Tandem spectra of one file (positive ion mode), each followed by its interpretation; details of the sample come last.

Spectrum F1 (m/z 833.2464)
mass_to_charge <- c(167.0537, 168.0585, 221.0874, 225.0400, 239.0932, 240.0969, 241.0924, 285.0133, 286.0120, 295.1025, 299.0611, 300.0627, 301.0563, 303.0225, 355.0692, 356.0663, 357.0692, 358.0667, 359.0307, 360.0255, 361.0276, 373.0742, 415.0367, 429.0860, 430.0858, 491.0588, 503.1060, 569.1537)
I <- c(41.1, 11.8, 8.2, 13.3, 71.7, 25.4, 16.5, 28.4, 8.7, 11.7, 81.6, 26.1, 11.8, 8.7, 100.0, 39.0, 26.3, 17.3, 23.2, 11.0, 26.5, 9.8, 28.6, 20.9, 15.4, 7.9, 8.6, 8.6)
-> Likely siloxane background ion. Observed at 11.6 min.

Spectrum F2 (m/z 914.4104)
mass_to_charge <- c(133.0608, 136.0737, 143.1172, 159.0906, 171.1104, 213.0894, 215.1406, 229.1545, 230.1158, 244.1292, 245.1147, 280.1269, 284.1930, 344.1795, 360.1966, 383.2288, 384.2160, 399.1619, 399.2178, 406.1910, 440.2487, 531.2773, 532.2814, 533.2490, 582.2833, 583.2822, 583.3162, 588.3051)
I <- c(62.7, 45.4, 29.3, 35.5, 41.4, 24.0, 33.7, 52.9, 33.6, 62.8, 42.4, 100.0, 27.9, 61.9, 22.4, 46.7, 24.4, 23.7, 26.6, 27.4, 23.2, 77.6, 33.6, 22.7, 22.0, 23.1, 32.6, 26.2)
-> Small ions: 159.0906 C10H11N2+, 143.1172 C7H15N2O+. No confident formula. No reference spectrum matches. Observed at 6.4 min.

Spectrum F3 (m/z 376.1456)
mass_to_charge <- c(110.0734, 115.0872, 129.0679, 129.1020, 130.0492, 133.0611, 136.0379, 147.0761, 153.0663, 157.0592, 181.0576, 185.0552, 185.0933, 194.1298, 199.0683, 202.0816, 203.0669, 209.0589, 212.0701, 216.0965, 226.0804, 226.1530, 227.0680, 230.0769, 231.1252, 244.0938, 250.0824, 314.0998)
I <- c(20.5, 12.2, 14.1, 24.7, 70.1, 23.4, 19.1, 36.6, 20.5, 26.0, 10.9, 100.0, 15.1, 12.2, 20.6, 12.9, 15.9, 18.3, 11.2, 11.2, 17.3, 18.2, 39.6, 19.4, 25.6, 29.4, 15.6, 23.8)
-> [M+H]+ of C13H21N5O8; a weak lead is Asp-Asn-Gln, NC(=O)CCC(NC(=O)C(CC(N)=O)NC(=O)C(N)CC(=O)O)C(=O)O or something close to it. Observed at 1.5 min.
Fragment ions: 129.1020: C6H13N2O+ | 130.0492: C5H8NO3+ | 133.0611: C4H9N2O3+ | 136.0379: C7H6NO2+ | 147.0761: C5H11N2O3+ | 185.0552: C7H9N2O4+ | 185.0933: C11H11N3+• | 202.0816: C7H12N3O4+ | 216.0965: C8H14N3O4+ | 227.0680: C12H9N3O2+• | 230.0769: C8H12N3O5+
Chance of each structure for C13H21N5O8 [M+H]+: Asp-Asn-Gln, NC(=O)CCC(NC(=O)C(CC(N)=O)NC(=O)C(N)CC(=O)O)C(=O)O, p=13% | Asn-Asp-Gln, NC(=O)CCC(NC(=O)C(CC(=O)O)NC(=O)C(N)CC(N)=O)C(=O)O, p=4% | not listed, p=83%

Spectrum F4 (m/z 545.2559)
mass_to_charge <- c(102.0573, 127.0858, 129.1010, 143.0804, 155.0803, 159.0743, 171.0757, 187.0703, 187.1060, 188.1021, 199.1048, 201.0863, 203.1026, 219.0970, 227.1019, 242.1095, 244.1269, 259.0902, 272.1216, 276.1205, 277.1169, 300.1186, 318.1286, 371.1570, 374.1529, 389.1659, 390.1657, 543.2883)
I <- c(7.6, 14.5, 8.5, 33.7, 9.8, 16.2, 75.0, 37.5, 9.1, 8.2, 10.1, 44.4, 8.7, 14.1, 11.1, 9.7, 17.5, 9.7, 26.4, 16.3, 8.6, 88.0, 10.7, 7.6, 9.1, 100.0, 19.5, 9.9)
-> Small ions: 171.0757 C7H11N2O3+, 143.0804 C6H11N2O2+, 127.0858 C6H11N2O+. No confident formula. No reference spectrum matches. Observed at 2.4 min.

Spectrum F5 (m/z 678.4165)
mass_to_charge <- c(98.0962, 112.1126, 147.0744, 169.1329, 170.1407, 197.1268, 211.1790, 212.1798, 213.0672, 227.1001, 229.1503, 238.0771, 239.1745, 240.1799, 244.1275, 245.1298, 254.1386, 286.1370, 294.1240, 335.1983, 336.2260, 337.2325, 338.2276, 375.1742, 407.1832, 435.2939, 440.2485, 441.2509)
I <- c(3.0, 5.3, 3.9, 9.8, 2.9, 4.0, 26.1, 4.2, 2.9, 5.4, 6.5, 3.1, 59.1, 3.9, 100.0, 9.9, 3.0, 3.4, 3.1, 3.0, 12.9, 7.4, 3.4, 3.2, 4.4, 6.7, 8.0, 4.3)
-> Tentative composition C33H56N7O8+. Observed at 8.4 min.
Fragment ions: 112.1126: C7H14N+ | 169.1329: C9H17N2O+ | 197.1268: C10H17N2O2+ | 211.1790: C12H23N2O+ | 239.1745: C13H23N2O2+ | 244.1275: C10H18N3O4+ | 336.2260: C18H30N3O3+ | 440.2485: C20H34N5O6+

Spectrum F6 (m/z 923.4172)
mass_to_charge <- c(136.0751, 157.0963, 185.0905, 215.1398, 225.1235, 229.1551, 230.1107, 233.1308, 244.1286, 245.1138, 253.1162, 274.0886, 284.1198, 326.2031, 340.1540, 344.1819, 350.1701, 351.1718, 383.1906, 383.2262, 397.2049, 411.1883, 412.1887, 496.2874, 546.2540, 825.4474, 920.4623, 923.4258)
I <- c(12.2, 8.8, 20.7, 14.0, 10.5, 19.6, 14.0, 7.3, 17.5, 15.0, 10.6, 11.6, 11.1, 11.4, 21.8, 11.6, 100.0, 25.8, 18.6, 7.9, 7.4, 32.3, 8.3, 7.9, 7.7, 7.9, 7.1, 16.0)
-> Small ions: 157.0963 C7H13N2O2+, 136.0751 C8H10NO+. No confident formula. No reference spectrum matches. Observed at 6.7 min.

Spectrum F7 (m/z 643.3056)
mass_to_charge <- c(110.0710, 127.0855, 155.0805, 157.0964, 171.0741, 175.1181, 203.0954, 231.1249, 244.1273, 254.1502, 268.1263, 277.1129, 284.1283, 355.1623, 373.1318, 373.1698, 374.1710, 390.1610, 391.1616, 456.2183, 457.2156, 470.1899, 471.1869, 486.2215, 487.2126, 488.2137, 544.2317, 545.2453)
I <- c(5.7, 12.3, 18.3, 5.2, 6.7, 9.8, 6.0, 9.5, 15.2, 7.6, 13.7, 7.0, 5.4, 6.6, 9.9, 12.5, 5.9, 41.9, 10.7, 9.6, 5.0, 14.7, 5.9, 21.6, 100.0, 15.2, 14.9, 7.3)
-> Small ions: 157.0964 C7H13N2O2+, 155.0805 C7H11N2O2+, 110.0710 C5H8N3+. No confident formula. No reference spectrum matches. Observed at 2.0 min.

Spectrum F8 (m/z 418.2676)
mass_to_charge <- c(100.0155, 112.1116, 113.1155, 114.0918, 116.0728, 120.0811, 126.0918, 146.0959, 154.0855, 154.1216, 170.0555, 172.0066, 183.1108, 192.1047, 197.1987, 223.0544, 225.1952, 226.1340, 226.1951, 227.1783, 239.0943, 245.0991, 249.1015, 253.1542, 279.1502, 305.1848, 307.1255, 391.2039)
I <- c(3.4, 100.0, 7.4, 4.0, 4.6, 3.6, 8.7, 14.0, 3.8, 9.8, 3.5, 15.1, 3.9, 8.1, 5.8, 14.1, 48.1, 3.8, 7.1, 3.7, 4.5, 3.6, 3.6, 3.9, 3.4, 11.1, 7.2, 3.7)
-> Small ions: 146.0959 C10H12N+, 112.1116 C7H14N+. No confident formula. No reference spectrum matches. Observed at 6.7 min.

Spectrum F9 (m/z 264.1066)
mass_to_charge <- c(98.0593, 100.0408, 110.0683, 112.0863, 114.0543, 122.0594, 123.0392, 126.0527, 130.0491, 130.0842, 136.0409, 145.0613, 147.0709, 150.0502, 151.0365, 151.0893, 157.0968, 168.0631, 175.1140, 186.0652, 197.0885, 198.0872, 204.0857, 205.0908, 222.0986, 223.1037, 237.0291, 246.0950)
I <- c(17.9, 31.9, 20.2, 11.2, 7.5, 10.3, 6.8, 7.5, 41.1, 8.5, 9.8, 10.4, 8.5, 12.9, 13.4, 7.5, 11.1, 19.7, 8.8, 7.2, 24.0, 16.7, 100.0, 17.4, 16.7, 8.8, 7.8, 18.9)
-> Tentative composition C10H18NO7+. Observed at 1.5 min.
Fragment ions: 98.0593: C5H8NO+ | 114.0543: C5H8NO2+ | 122.0594: C7H8NO+ | 130.0491: C5H8NO3+ | 204.0857: C8H14NO5+ (loss of C2H4O2)

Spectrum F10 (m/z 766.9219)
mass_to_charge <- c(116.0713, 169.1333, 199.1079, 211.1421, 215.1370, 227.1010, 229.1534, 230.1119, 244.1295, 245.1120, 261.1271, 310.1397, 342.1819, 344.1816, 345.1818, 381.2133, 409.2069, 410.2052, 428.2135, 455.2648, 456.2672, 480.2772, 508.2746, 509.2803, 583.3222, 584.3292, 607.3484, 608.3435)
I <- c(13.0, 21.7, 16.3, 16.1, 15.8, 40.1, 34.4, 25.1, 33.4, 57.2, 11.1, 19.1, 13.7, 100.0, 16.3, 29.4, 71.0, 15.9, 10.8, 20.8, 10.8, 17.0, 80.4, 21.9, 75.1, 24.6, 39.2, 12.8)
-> Small ions: 169.1333 C9H17N2O+. No confident formula. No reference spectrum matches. Observed at 6.2 min.

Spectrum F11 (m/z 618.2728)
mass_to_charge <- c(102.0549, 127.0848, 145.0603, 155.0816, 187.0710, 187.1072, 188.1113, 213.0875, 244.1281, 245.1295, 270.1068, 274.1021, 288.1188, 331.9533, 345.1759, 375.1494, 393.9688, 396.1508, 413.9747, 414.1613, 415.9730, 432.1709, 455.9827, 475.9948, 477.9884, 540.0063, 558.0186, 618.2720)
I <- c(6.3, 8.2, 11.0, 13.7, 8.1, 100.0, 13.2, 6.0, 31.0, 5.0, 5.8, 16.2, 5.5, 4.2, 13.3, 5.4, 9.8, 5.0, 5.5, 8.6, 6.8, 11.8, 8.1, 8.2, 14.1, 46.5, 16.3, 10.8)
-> Small ions: 145.0603 C5H9N2O3+, 102.0549 C4H8NO2+. No confident formula. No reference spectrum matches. Observed at 1.8 min.

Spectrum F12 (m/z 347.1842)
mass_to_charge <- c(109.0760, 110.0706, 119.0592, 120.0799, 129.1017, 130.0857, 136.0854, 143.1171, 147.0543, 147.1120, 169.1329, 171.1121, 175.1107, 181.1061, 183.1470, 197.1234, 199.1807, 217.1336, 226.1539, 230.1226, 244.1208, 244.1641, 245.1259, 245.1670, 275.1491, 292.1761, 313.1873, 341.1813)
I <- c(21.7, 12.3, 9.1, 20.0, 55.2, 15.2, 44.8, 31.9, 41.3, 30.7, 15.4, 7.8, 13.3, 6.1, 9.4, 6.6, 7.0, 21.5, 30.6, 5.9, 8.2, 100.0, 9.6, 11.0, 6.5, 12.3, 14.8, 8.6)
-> Small ions: 171.1121 C8H15N2O2+, 169.1329 C9H17N2O+, 147.1120 C6H15N2O2+, 143.1171 C7H15N2O+, 130.0857 C6H12NO2+, 129.1017 C6H13N2O+, 120.0799 C8H10N+, 110.0706 C5H8N3+, 109.0760 C6H9N2+. No confident formula. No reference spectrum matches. Observed at 3.8 min.

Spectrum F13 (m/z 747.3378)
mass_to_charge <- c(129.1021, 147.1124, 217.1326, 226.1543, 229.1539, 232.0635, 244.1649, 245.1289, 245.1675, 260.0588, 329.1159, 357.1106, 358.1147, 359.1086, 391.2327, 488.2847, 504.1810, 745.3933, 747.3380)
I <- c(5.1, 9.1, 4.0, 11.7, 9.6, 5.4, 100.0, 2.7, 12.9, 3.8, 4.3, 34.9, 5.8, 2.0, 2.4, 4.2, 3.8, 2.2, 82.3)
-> Small ions: 147.1124 C6H15N2O2+, 129.1021 C6H13N2O+. No confident formula. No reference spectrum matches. Observed at 4.8 min.

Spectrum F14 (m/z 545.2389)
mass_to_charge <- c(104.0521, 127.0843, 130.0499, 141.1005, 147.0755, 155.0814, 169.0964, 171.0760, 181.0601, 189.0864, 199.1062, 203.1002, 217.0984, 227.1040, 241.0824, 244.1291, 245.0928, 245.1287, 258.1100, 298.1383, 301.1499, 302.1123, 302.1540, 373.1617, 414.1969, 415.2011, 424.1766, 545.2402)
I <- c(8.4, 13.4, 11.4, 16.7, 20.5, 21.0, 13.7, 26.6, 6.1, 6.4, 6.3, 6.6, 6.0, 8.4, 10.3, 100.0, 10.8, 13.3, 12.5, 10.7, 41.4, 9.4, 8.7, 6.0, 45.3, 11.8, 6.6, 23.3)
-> Small ions: 171.0760 C7H11N2O3+, 169.0964 C8H13N2O2+, 155.0814 C7H11N2O2+, 147.0755 C5H11N2O3+, 130.0499 C5H8NO3+. No confident formula. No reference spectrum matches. Observed at 2.8 min.

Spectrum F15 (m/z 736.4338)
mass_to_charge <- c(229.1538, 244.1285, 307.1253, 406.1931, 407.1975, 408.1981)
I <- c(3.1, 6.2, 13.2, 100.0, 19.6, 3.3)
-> Tentative formulas, best first: C36H63N3NaO11+ (100% of fragment height). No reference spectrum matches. Observed at 6.4 min.

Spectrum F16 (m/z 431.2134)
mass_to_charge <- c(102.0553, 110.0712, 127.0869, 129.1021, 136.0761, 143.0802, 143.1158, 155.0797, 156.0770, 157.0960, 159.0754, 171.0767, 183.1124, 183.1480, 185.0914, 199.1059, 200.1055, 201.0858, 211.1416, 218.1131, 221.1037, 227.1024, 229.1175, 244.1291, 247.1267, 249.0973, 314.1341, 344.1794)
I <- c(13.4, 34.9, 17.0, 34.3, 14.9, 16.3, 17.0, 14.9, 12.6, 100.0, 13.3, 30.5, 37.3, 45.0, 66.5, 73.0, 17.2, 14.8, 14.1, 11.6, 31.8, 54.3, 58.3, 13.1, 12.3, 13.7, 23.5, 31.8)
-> Small ions: 159.0754 C6H11N2O3+, 129.1021 C6H13N2O+, 110.0712 C5H8N3+. No confident formula. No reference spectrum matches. Observed at 3.4 min.

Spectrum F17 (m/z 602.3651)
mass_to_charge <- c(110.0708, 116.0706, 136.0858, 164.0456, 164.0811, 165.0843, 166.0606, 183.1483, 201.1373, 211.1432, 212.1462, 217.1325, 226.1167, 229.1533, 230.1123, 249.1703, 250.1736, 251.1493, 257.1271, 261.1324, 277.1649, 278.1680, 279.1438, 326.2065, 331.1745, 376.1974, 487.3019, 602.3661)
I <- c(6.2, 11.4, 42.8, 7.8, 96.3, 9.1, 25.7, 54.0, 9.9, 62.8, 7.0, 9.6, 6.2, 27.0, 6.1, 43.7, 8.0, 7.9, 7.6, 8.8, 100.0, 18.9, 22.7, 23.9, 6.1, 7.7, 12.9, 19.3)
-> Small ions: 136.0858 C7H10N3+, 116.0706 C5H10NO2+, 110.0708 C5H8N3+. No confident formula. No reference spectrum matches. Observed at 4.8 min.

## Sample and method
Source: Cutibacterium acnes
Instrument: maXis
Preparation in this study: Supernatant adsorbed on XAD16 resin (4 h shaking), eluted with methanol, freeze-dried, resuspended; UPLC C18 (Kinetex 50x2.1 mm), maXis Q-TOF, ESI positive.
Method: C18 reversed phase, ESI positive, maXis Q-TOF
Strain: KPA171202
Medium: BHI liquid medium
Material: culture supernatant XAD16 extract
Treatment: monoculture
Setting: anaerobic culture
Data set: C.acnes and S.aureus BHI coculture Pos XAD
